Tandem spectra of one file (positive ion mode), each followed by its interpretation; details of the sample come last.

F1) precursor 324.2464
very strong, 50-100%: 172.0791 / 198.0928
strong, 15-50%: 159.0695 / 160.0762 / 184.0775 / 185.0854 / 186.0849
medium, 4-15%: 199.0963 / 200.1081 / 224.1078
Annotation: Probably not a sample metabolite as such: calcium adduct ion, CaC17H36N2O+. Estimated probability 0.70. Eluted at 306 s.

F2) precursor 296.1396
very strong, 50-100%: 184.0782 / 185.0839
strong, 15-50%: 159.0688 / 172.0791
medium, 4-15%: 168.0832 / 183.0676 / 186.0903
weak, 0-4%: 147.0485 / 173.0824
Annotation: Best ion formula, uncertain: C17H18N3O2+. Some main peaks are unassigned, so the spectrum may be mixed. Eluted at 306 s.

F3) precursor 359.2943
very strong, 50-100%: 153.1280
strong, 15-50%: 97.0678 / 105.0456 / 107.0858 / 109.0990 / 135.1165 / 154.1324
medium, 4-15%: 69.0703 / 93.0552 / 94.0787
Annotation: Best ion formula, uncertain: C24H39O2+. Estimated probability 0.66. Eluted at 317 s.
Assigned peaks: 153.1280 = C10H17O+; 135.1165 = C10H15+; 107.0858 = C8H11+; 69.0703 = C5H9+

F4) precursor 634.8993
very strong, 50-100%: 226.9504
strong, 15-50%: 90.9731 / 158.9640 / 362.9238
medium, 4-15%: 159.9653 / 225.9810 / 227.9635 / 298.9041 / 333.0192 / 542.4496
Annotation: Likely inorganic or metal-containing ion. Estimated probability 0.80. Eluted at 506 s.

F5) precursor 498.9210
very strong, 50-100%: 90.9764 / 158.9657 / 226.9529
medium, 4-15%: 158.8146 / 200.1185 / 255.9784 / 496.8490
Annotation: Likely inorganic or metal-containing ion. Estimated probability 0.80. Eluted at 507 s.

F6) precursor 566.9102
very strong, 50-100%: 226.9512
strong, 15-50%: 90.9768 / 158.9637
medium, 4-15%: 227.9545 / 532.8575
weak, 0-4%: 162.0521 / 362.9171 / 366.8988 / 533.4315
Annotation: Likely inorganic or metal-containing ion. Estimated probability 0.80. Eluted at 509 s.

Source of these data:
Sample origin: Pseudomonas aeruginosa
Instrument: microTOF LC
Strain: PA14
Extract: ethyl acetate/methanol
Genotype: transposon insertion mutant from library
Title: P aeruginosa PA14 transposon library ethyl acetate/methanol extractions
Keywords: proteomics
